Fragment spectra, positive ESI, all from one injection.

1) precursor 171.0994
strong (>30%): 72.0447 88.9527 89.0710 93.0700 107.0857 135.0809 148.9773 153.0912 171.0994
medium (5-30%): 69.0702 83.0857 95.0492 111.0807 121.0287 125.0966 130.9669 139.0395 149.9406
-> Composition C7H16NaO3+; not identified further. Another ion of the same compound would help confirm this. It comes off at 1.6 min.

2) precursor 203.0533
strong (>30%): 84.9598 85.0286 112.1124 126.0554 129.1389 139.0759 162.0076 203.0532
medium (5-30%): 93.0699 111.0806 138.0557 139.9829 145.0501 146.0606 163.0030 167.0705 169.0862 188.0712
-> Ion formula probably C6H12NaO6+. This scan alone may not settle the call. Some main peaks are unassigned, so the spectrum may be mixed. It comes off at 1.6 min.

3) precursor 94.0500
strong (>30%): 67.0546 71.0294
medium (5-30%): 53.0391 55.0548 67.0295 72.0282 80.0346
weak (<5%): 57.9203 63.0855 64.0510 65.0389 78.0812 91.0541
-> Formula: undetermined. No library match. It comes off at 1.7 min.

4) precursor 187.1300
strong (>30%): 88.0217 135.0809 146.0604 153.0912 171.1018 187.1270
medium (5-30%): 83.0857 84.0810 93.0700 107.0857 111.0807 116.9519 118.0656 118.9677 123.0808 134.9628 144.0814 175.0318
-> Low-mass fragments fit 111.0807 C7H11O+. Formula: undetermined. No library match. It comes off at 1.7 min.

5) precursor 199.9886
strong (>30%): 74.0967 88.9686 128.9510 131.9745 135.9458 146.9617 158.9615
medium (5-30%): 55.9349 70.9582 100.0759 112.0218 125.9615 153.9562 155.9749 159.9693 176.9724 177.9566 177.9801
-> Likely inorganic or metal-containing ion. (p = 0.80). It comes off at 1.7 min.

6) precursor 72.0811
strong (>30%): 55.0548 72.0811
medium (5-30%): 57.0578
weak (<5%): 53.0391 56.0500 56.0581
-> Ion formula probably C4H10N+. (p = 0.87). It comes off at 1.7 min.
Annotated peaks: m/z 55.0548 C4H7+ (loss of NH3) | m/z 72.0811 C4H10N+ precursor

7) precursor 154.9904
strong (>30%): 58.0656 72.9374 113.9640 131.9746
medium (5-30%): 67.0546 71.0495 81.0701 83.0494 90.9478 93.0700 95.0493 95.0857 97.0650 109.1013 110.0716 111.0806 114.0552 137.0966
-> Probably not a sample metabolite as such: iron adduct ion, FeC4H7N2O+. (p = 0.93). It comes off at 1.7 min.

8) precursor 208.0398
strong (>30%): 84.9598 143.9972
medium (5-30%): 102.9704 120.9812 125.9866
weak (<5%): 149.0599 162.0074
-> Probably not a sample metabolite as such: calcium adduct ion, CaC7H10N3O2+. (p = 0.80). It comes off at 1.7 min.

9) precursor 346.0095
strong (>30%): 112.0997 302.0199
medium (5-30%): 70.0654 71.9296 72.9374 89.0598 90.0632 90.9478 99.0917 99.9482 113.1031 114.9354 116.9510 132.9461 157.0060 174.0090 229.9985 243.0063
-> Probably not a sample metabolite as such: iron adduct ion, FeC10H14N2O8+. (p = 0.66). It comes off at 1.7 min.

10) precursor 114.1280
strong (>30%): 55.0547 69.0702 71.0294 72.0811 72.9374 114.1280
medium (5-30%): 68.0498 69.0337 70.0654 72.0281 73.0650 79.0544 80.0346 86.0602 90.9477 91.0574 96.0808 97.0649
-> C7H16N+; most likely C7H15N as [M+H]+. No structure assigned. It comes off at 1.8 min.

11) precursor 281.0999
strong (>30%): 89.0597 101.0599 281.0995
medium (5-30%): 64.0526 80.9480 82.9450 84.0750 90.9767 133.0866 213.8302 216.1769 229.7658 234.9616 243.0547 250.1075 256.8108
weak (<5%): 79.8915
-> Ion formula probably C12H18NaO6+. Another ion of the same compound would help confirm this. It comes off at 1.9 min.

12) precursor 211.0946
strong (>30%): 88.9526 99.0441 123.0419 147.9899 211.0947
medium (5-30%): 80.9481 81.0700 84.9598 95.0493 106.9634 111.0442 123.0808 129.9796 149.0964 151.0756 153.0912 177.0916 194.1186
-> Ion formula probably C9H16NaO4+. The call may need more than this one scan. It comes off at 1.9 min.

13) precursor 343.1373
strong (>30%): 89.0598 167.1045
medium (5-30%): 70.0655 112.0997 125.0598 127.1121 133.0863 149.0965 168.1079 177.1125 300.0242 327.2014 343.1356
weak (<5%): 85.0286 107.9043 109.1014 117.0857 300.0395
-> C14H24NaO8+; most likely C14H24O8 as [M+Na]+. No structure assigned. (p = 0.81). It comes off at 1.9 min.
Annotated peaks: m/z 89.0598 C4H9O2+ | m/z 109.1014 C8H13+ | m/z 125.0598 C7H9O2+ | m/z 127.1121 C8H15O+ | m/z 133.0863 C6H13O3+ | m/z 149.0965 C10H13O+ (loss of C4H11NaO7) | m/z 167.1045 C8H16NaO2+ (loss of C6H8O6) | m/z 177.1125 C8H17O4+ (loss of C6H7NaO4) | m/z 343.1356 C14H24NaO8+ precursor

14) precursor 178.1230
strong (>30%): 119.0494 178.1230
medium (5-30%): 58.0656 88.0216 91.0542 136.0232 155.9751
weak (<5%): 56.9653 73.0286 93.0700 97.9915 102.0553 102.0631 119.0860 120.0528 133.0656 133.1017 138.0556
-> Composition C11H16NO+; not identified further. This scan alone may not settle the call. (p = 0.98). It comes off at 1.9 min.
Annotated peaks: m/z 58.0656 C3H8N+ (loss of C8H8O) | m/z 91.0542 C7H7+ (loss of C4H9NO) | m/z 93.0700 C7H9+ (loss of C4H7NO) | m/z 119.0494 C8H7O+ (loss of C3H9N) | m/z 133.0656 C9H9O+ (loss of C2H7N) | m/z 133.1017 C10H13+ (loss of CH3NO) | m/z 178.1230 C11H16NO+ precursor
Candidates for C11H16NO [M]+, with the chance of each: 36% trimethyl(phenacyl)azanium, C[N+](C)(C)CC(=O)c1ccccc1 | 13% (2-formylphenyl)methyl-trimethylazanium, C[N+](C)(C)Cc1ccccc1C=O | 9% (3-formylphenyl)methyl-trimethylazanium, C[N+](C)(C)Cc1cccc(C=O)c1 | 3% (4-formylphenyl)methyl-trimethylazanium, C[N+](C)(C)Cc1ccc(C=O)cc1 | 39% none of these

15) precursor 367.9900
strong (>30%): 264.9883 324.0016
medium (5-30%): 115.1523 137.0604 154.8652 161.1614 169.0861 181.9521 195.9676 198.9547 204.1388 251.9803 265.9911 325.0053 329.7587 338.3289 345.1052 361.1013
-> Probably not a sample metabolite as such: iron adduct ion, FeC9H14NO11+. This scan alone may not settle the call. (p = 0.53). It comes off at 1.9 min.

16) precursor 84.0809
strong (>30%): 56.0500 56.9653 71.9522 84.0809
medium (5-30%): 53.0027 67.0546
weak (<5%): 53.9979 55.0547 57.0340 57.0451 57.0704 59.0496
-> Composition C5H10N+; not identified further. It comes off at 1.9 min.

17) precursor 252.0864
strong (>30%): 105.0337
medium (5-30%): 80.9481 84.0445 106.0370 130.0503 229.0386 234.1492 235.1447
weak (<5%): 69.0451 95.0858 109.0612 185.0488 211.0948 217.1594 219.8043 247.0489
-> Low-mass fragments fit 130.0503 C5H8NO3+, 84.0445 C4H6NO+. Formula candidates: C12H14NO5+ (score 0.30, explains 37%). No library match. It comes off at 1.9 min.

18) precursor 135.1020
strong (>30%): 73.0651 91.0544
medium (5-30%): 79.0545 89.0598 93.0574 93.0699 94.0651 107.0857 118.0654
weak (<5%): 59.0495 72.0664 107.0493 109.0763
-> Tentatively 2-(2-Ethoxyethoxy)ethanol, CCOCCOCCO or a related isomer (C6H14O3, [M+H]+). It comes off at 1.9 min.

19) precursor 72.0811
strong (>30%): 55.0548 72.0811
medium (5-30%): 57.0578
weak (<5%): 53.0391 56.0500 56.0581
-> Composition C4H10N+; not identified further. (p = 1.00). It comes off at 1.9 min.
Annotated peaks: m/z 55.0548 C4H7+ (loss of NH3) | m/z 72.0811 C4H10N+ precursor

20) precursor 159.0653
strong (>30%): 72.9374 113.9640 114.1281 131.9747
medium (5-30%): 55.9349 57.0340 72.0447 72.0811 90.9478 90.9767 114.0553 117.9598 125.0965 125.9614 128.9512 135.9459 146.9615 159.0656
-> Composition C7H11O4+; not identified further. May be an in-source fragment. Some main peaks are unassigned, so the spectrum may be mixed. It comes off at 1.9 min.

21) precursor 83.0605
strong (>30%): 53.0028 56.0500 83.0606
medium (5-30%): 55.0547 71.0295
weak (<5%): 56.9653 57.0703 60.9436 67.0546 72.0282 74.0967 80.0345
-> C4H7N2+; most likely C4H6N2 as [M+H]+. No structure assigned. It comes off at 1.9 min.

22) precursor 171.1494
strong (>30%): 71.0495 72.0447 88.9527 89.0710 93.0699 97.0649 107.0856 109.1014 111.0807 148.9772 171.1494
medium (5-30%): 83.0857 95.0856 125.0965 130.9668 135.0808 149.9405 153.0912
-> C9H19N2O+; most likely C9H18N2O as [M+H]+. No structure assigned. (p = 0.79). It comes off at 1.9 min.
Annotated peaks: m/z 71.0495 C4H7O+ (loss of C5H12N2) | m/z 72.0447 C3H6NO+ (loss of C6H13N) | m/z 83.0857 C6H11+ (loss of C3H8N2O) | m/z 89.0710 C3H9N2O+ (loss of C6H10) | m/z 93.0699 C7H9+ (loss of C2H10N2O) | m/z 95.0856 C7H11+ (loss of C2H8N2O) | m/z 97.0649 C6H9O+ (loss of C3H10N2) | m/z 107.0856 C8H11+ (loss of CH8N2O) | m/z 109.1014 C8H13+ (loss of CH6N2O) | m/z 111.0807 C7H11O+ (loss of C2H8N2) | m/z 125.0965 C8H13O+ (loss of CH6N2) | m/z 171.1494 C9H19N2O+ precursor

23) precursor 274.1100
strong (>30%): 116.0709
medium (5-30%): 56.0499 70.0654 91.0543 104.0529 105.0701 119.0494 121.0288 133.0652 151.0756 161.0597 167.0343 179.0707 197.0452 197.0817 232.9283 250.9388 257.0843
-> Ion formula probably C12H20NO4S+. This scan alone may not settle the call. (p = 0.69). It comes off at 2.0 min.
Annotated peaks: m/z 56.0499 C3H6N+ | m/z 70.0654 C4H8N+ | m/z 91.0543 C7H7+ (loss of C5H13NO4S) | m/z 104.0529 C4H10NS+ (loss of C8H10O4) | m/z 105.0701 C8H9+ (loss of C4H11NO4S) | m/z 116.0709 C5H10NO2+ (loss of C7H10O2S) | m/z 119.0494 C8H7O+ (loss of C4H13NO3S) | m/z 121.0288 C7H5O2+ (loss of C5H15NO2S) | m/z 133.0652 C9H9O+ (loss of C3H11NO3S) | m/z 151.0756 C9H11O2+ (loss of C3H9NO2S) | m/z 161.0597 C10H9O2+ (loss of C2H11NO2S) | m/z 167.0343 C8H7O4+ (loss of C4H13NS) | m/z 179.0707 C10H11O3+ (loss of C2H9NOS) | m/z 197.0817 C10H13O4+ (loss of C2H7NS) | m/z 257.0843 C12H17O4S+ (loss of NH3)

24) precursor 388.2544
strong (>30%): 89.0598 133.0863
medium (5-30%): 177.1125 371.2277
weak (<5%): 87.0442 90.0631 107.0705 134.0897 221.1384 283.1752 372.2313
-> [M+NH4]+ of C16H34O9, probably Octaethylene glycol, OCCOCCOCCOCCOCCOCCOCCOCCO. Likely class: Organooxygen compounds. (p = 0.90). It comes off at 2.0 min.
Annotated peaks: m/z 89.0598 C4H9O2+ (*CCOCCO) | m/z 133.0863 C6H13O3+ (*CCOCCOCCO) | m/z 177.1125 C8H17O4+ (*CCOCCOCCOCCO) | m/z 371.2277 C16H35O9+ (loss of NH3)
Candidates for C16H34O9 [M+NH4]+, with the chance of each: 90% Octaethylene glycol, OCCOCCOCCOCCOCCOCCOCCOCCO | 10% none of these

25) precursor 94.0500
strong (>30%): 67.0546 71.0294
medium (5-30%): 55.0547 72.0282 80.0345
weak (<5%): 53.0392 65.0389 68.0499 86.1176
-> Formula: undetermined. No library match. It comes off at 2.0 min.

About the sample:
Organism: Mus musculus
MS platform: Q Exactive
Time: 10 weeks
Material: blood plasma
Data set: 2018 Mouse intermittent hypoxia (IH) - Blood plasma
Tags: intermittent hypoxia, Blood plasma
